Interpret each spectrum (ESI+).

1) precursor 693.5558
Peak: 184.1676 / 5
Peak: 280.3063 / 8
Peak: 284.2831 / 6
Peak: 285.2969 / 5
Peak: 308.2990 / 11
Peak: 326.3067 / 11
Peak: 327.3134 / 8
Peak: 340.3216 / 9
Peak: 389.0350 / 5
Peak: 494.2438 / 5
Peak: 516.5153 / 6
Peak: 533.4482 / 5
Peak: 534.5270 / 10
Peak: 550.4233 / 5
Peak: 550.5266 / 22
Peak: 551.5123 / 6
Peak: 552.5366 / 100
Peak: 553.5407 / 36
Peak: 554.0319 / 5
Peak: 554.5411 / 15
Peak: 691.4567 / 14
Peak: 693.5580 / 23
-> C37H78N2O7P+; most likely C37H77N2O7P as [M+H]+. No structure assigned. Likely class: Organic phosphoric acids and derivatives. A better scan would help confirm this. Estimated probability 0.87. Retention 7.0 min.
Annotated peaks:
m/z 693.5580 precursor
m/z 552.5366 C35H70NO3+
m/z 551.5123 C34H67N2O3+
m/z 550.4233 C29H61NO6P+
m/z 534.5270 C35H68NO2+
m/z 516.5153 C35H66NO+
m/z 340.3216 C21H42NO2+
m/z 326.3067 C20H40NO2+

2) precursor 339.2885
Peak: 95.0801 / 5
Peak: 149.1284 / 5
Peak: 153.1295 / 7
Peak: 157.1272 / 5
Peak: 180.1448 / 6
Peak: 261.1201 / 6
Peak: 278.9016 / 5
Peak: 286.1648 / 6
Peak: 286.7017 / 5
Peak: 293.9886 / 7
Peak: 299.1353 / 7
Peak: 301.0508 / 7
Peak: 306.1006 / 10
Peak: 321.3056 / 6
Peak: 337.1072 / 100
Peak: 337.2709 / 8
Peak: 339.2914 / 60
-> Best ion formula, uncertain: C21H39O3+. A better scan would help confirm this. Retention 7.6 min.

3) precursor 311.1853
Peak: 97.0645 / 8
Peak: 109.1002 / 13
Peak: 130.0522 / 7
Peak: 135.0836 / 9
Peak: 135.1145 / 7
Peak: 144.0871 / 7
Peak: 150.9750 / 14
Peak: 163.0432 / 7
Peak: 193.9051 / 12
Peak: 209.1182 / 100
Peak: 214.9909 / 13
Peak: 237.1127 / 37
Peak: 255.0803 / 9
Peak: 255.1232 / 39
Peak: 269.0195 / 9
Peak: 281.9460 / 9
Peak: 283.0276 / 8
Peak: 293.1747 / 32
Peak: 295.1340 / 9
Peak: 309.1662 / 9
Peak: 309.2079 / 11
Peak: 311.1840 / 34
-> Best ion formula, uncertain: C17H27O5+. Estimated probability 0.58. Retention 4.7 min.
Annotated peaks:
m/z 311.1840 precursor
m/z 293.1747 C17H25O4+
m/z 255.1232 C13H19O5+
m/z 237.1127 C13H17O4+
m/z 209.1182 C12H17O3+
m/z 109.1002 C8H13+
m/z 97.0645 C6H9O+

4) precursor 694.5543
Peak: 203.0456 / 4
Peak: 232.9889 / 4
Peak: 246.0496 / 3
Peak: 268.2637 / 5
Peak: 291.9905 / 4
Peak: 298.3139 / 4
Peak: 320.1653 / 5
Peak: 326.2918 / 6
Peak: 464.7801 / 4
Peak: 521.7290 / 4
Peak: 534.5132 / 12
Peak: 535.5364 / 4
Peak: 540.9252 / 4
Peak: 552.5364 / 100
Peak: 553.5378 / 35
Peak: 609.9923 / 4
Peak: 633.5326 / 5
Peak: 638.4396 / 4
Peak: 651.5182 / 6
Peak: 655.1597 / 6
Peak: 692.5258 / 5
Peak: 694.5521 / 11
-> Tentatively the lipid PE-Cer 35:0;O3 (C37H77N2O7P, [M+H]+). What was isolated is the M+1 isotope of that ion. Estimated probability 0.70. Retention 6.8 min.

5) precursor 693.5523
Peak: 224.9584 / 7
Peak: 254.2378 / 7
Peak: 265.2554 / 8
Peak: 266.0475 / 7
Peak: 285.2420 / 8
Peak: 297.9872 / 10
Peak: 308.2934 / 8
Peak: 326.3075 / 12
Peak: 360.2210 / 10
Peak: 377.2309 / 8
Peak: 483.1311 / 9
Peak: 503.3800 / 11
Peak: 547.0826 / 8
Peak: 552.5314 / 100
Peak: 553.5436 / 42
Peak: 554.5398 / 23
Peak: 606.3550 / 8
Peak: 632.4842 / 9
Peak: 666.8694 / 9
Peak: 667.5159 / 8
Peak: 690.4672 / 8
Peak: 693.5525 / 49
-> C37H78N2O7P+; most likely C37H77N2O7P as [M+H]+. No structure assigned. A better scan would help confirm this. Estimated probability 0.76. Retention 6.3 min.
Annotated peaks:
m/z 693.5525 precursor
m/z 552.5314 C35H70NO3+
m/z 326.3075 C20H40NO2+
m/z 308.2934 C20H38NO+
m/z 285.2420 C17H33O3+

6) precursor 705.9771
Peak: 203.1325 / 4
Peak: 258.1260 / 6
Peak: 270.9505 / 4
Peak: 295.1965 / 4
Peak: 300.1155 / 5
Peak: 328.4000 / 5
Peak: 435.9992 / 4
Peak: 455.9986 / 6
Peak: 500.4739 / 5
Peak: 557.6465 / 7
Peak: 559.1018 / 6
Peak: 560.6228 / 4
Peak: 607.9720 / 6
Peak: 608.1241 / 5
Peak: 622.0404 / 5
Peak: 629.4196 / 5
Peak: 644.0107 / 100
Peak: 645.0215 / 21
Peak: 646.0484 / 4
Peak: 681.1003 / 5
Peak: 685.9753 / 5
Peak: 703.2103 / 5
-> Formula candidates: C19H22FKNO20S2+ 1.00. If right, neutral C19H22FNO20S2, [M+K]+. Assuming C19H22FKNO20S2+: main product ions: 685.9753 C19H21KNO20S2+, 622.0404 C18H21FNO20S+. Retention 1.6 min.

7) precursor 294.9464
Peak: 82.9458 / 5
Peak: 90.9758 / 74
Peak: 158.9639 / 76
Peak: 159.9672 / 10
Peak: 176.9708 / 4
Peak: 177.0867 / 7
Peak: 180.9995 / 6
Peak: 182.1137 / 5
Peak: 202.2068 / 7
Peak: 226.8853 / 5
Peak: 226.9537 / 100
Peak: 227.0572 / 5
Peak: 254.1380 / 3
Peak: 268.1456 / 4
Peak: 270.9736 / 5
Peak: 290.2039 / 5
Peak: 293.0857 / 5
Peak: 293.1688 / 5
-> Reads as inorganic or metal-containing ion. Estimated probability 0.80. Retention 9.5 min.

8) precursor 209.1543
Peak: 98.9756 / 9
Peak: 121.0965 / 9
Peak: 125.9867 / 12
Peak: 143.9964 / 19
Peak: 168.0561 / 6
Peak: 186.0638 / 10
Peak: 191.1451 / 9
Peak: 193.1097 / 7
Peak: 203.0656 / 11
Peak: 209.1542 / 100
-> C13H21O2+; most likely C13H20O2 as [M+H]+. No structure assigned. Retention 4.6 min.

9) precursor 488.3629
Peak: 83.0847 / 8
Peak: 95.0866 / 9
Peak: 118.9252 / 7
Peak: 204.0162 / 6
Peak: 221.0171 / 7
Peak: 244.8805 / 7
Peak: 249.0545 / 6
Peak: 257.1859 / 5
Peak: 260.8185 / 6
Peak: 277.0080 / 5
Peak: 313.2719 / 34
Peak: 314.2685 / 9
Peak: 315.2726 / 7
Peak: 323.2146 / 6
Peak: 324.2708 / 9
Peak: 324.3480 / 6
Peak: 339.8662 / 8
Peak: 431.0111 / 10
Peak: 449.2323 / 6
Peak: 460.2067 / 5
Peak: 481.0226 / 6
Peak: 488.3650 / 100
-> No annotation. Retention 6.6 min.

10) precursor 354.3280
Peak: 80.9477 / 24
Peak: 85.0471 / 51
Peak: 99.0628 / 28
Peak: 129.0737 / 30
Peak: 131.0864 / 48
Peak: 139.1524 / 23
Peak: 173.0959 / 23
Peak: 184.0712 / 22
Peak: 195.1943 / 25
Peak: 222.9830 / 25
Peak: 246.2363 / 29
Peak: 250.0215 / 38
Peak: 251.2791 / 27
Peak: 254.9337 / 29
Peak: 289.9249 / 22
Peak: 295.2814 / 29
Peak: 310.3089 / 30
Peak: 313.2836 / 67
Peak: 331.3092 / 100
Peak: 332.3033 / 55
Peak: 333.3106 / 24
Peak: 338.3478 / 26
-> Unknown. Retention 6.8 min.

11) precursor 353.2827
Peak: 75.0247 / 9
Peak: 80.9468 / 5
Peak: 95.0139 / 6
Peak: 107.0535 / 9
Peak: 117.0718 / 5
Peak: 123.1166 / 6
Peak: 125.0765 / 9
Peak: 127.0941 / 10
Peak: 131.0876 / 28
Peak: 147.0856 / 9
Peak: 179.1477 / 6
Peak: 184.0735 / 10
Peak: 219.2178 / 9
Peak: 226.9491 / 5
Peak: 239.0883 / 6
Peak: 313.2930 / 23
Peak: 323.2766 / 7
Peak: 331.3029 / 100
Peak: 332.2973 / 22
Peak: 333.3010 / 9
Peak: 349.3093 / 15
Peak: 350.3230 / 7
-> Not annotated. Retention 7.4 min.

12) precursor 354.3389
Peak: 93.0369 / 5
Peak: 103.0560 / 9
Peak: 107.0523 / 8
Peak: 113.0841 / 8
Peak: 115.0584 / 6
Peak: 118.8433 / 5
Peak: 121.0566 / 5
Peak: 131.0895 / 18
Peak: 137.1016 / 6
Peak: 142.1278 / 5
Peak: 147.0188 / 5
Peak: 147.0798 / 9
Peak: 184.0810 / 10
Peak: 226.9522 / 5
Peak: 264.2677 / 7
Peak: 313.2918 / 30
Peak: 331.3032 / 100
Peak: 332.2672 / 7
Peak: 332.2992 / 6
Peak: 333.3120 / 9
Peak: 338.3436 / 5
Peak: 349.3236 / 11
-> Best ion formula, uncertain: C22H44NO2+. A better scan would help confirm this. Some main peaks are unassigned, so the spectrum may be mixed. Retention 7.1 min.

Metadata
MS platform: impact
Method: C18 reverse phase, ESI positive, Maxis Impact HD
Run type: blank
Dataset: Malawi Legume Study
Keywords: Stool, metabolomics
Accession: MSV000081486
